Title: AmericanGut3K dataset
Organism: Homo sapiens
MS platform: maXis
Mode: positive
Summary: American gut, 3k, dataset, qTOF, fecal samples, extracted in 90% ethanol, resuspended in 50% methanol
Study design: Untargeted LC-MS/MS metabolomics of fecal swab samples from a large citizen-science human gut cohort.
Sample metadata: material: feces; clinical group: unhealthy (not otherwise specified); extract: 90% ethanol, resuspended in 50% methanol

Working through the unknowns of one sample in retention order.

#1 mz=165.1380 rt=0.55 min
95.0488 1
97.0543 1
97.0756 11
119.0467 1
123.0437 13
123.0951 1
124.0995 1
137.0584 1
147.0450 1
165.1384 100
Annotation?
Mass differences fit C5H8 to 97.0756. Fragments with one fitting formula: 97.0756 C5H9N2+. Formula: undetermined. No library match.

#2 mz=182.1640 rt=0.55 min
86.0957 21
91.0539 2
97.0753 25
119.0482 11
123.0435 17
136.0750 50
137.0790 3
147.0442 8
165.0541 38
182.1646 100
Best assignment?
Fragments with one fitting formula: 97.0753 C5H9N2+, 86.0957 C5H12N+. Possible markers: 86.0957 (leucine or isoleucine immonium). Formula: undetermined. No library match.

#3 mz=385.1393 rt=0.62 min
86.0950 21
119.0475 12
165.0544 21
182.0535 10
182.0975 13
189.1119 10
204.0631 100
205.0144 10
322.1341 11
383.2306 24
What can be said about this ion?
Best ion formula, uncertain: C20H21N2O6+. Confidence 0.54.

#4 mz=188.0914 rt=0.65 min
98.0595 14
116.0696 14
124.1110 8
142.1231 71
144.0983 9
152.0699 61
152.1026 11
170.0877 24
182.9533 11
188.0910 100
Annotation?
Mass differences fit 2 H2O to 152.0699. Best ion formula, uncertain: C8H14NO4+. Another ion of the same compound would help confirm this.

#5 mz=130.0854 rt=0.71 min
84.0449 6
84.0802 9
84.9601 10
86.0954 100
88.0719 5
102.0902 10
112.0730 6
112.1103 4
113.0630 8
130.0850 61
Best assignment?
Mass differences fit CO2 to 86.0954. Fragments with one fitting formula: 84.0802 C5H10N+. Formula: undetermined. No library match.

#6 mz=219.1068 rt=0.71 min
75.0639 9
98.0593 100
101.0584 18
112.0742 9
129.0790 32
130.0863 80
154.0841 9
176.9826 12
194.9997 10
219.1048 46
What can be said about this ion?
Formula: undetermined. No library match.

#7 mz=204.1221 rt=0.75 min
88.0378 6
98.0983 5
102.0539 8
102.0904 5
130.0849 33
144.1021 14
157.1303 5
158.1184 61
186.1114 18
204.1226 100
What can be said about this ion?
Mass differences fit H2O to 186.1114. Ion formula C9H18NO4+; adduct and structure open. This scan alone may not settle the call. Confidence 0.98.

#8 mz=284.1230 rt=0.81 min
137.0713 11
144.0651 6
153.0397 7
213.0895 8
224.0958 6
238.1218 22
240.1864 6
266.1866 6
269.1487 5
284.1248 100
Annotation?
Fragments with one fitting formula: 144.0651 C6H10NO3+. Formula: undetermined. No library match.

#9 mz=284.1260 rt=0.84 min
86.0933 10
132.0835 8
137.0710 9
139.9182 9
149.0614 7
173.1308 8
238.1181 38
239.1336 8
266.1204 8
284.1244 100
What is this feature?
Fragments with one fitting formula: 137.0710 C7H9N2O+. Formula: undetermined. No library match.

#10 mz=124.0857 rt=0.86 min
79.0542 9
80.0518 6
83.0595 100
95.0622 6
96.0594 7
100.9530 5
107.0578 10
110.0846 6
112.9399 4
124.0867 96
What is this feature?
Fragments with one fitting formula: 83.0595 C4H7N2+, 79.0542 C6H7+. Formula: undetermined. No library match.

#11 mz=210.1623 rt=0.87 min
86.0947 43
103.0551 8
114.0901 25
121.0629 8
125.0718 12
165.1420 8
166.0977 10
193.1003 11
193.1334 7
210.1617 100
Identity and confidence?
Formula: undetermined. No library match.

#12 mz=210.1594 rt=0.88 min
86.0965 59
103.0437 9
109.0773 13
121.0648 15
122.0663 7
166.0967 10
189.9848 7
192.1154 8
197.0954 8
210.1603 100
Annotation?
Fragments with one fitting formula: 166.0967 C8H12N3O+, 121.0648 C8H9O+, 86.0965 C5H12N+. Possible markers: 86.0965 (leucine or isoleucine immonium). Formula: undetermined. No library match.

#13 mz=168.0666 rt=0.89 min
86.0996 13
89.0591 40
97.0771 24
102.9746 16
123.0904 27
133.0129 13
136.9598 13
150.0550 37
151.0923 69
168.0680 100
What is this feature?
Mass differences fit H2O to 150.0550. Fragments with one fitting formula: 89.0591 C4H9O2+. Possible markers: 89.0591 (polyethylene glycol unit). Formula: undetermined. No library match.

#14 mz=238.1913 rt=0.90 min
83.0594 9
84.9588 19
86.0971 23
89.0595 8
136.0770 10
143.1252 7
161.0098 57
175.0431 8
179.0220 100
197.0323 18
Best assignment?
Formula: undetermined. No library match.

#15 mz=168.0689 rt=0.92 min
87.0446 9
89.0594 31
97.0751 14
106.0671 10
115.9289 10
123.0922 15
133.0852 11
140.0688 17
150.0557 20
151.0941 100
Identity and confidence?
Fragments with one fitting formula: 97.0751 C5H9N2+, 89.0594 C4H9O2+. Possible markers: 89.0594 (polyethylene glycol unit). Formula: undetermined. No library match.
